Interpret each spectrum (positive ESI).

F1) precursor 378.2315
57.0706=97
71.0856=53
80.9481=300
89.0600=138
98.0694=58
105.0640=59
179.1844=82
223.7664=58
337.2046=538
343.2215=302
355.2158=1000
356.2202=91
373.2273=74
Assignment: Small ions: 89.0600 C4H9O2+, 71.0856 C5H11+. Observed at 426 s.

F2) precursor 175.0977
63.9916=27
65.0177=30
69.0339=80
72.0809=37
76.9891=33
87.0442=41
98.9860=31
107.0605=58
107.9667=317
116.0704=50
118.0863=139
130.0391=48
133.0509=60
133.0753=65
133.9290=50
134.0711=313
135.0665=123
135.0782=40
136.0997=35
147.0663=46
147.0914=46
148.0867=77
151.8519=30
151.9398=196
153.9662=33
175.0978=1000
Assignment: Ion formula probably C9H11N4+. The call may need more than this one scan. Observed at 454 s.

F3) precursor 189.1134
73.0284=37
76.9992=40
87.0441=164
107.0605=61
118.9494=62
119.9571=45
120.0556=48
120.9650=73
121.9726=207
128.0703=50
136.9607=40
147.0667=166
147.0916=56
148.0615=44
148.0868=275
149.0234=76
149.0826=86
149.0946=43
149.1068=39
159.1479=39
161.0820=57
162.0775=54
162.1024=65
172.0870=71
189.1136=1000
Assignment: Ion formula probably C10H13N4+. Estimated probability 0.84. Observed at 464 s.
Peak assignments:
107.0605: C6H7N2+
120.0556: C6H6N3+
147.0667: C7H7N4+
147.0916: C9H11N2+
148.0868: C8H10N3+
149.0826: C7H9N4+
149.0946: C8H11N3+•
149.1068: C9H13N2+
161.0820: C8H9N4+
162.1024: C9H12N3+
172.0870: C10H10N3+
189.1136: C10H13N4+ precursor

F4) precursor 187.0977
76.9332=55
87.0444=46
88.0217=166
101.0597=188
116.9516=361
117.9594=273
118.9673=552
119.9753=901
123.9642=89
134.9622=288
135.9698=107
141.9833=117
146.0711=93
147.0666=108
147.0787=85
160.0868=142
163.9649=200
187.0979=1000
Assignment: Likely inorganic or metal-containing ion. This scan alone may not settle the call. Estimated probability 0.78. Observed at 470 s.

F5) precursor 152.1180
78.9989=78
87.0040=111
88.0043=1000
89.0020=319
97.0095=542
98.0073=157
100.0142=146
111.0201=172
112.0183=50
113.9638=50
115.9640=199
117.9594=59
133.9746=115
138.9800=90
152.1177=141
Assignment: Ion formula probably C8H14N3+. The call may need more than this one scan. Much of the strong signal is not assigned to this ion. Observed at 474 s.

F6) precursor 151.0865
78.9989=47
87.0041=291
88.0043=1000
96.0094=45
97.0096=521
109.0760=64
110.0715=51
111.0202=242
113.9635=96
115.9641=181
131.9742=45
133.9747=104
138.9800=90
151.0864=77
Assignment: Ion formula probably C8H11N2O+. Observed at 474 s.

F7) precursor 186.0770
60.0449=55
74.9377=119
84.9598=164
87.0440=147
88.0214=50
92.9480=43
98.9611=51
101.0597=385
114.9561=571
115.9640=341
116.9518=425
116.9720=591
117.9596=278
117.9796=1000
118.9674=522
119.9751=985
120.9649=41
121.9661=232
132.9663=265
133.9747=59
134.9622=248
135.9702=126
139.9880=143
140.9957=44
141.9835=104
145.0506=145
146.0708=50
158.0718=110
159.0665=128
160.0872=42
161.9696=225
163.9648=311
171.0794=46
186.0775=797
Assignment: Likely inorganic or metal-containing ion. Estimated probability 0.80. Observed at 478 s.

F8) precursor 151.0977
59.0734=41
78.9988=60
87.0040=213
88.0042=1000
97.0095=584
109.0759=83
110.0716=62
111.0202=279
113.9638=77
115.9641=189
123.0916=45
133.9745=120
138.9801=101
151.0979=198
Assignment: Ion formula probably C7H11N4+. The call may need more than this one scan. Much of the strong signal is not assigned to this ion. Observed at 490 s.

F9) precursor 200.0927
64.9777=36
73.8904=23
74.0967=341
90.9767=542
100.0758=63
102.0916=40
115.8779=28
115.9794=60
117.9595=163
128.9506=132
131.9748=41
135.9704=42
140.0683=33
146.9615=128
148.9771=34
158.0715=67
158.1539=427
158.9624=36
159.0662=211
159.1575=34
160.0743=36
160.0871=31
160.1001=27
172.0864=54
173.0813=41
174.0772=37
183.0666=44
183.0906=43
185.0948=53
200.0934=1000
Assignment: Ion formula probably C10H10N5+. The call may need more than this one scan. Observed at 493 s.

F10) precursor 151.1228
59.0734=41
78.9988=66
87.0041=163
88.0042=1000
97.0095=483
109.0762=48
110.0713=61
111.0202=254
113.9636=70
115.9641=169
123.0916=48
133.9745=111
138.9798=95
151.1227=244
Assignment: Ion formula probably C9H15N2+. The call may need more than this one scan. Much of the strong signal is not assigned to this ion. Observed at 496 s.

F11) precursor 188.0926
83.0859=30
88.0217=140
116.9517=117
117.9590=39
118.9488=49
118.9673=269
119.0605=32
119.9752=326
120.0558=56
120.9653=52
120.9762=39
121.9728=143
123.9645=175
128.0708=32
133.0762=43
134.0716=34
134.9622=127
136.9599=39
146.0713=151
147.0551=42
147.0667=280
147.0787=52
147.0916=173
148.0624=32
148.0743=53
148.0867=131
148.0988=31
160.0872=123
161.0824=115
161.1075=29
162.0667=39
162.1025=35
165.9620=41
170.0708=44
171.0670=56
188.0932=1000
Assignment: Ion formula probably C9H10N5+. The call may need more than this one scan. Observed at 496 s.

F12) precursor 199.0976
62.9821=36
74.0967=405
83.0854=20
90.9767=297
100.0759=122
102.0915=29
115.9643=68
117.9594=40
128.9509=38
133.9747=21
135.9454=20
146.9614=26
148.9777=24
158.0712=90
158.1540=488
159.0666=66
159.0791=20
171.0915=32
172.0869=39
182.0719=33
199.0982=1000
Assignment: Small ions: 172.0869 C10H10N3+, 171.0915 C11H11N2+, 159.0666 C8H7N4+, 158.0712 C9H8N3+. Observed at 497 s.

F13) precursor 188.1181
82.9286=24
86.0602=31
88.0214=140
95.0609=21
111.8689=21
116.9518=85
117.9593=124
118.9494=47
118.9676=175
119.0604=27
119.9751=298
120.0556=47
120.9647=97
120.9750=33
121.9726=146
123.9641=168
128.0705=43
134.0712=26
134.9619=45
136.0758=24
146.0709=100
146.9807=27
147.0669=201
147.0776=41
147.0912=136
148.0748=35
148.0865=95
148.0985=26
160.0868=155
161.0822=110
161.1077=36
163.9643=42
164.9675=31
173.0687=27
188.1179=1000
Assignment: Precursor loses HCN to 161.1077, C2H4 to 160.0868, C3H6 to 146.0709, C5H8 to 120.0556. Small ions: 161.1077 C10H13N2+, 160.0868 C9H10N3+, 148.0865 C8H10N3+, 147.0912 C9H11N2+, 146.0709 C8H8N3+, 134.0712 C7H8N3+, 120.0556 C6H6N3+, 119.0604 C7H7N2+, 95.0609 C5H7N2+. Observed at 499 s.

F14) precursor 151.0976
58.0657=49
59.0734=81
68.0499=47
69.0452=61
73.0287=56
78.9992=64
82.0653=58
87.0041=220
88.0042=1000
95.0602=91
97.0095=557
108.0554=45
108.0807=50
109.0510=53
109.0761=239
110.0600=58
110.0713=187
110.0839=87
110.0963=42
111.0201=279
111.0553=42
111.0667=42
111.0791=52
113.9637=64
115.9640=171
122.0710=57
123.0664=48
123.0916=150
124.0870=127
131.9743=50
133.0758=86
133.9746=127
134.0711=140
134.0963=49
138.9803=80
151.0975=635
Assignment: Ion formula probably C7H11N4+. The call may need more than this one scan. Observed at 521 s.

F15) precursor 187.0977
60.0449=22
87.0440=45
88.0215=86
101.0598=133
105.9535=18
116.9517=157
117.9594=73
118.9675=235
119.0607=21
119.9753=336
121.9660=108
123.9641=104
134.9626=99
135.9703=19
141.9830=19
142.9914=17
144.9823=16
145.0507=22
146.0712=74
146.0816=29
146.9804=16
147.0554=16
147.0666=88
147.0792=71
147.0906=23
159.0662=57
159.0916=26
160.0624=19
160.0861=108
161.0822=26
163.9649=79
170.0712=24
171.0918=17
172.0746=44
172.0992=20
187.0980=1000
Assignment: Likely inorganic or metal-containing ion. This scan alone may not settle the call. Estimated probability 0.78. Observed at 525 s.

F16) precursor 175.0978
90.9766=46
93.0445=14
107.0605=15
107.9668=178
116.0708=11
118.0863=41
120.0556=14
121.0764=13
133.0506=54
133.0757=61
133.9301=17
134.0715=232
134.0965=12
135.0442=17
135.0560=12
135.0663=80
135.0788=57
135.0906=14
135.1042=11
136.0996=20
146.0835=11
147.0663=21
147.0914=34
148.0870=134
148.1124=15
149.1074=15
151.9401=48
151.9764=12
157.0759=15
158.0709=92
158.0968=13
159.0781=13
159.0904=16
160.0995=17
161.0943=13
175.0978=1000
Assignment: Ion formula probably C9H11N4+. Estimated probability 0.53. Observed at 528 s.
Peak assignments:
93.0445: C5H5N2+
107.0605: C6H7N2+
120.0556: C6H6N3+
121.0764: C7H9N2+
133.0506: C6H5N4+
133.0757: C8H9N2+
134.0715: C7H8N3+
135.0663: C6H7N4+
135.0788: C7H9N3+•
147.0663: C7H7N4+
148.0870: C8H10N3+
158.0709: C9H8N3+
175.0978: C9H11N4+ precursor

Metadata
Species: Mus musculus
Acquired on: Q Exactive
Preparation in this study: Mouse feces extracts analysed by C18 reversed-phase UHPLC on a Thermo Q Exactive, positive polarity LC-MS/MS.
Medium: low-fat diet
Genotype: Fpr1 knockout
Material: feces
Title: SEED - Fpr1
